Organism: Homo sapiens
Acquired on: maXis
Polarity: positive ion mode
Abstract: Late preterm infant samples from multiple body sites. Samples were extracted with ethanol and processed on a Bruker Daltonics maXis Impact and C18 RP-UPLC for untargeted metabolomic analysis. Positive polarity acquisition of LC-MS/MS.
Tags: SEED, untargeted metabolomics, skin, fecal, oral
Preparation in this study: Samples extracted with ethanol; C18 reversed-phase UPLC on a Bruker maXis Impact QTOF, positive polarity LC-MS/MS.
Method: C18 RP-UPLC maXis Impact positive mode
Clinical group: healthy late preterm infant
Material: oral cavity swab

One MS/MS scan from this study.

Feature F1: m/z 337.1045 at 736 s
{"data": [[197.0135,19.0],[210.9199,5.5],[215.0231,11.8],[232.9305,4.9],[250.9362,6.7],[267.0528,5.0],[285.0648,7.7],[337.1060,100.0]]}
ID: Best ion formula, uncertain: C18H18NaO5+. A better scan would help confirm this.
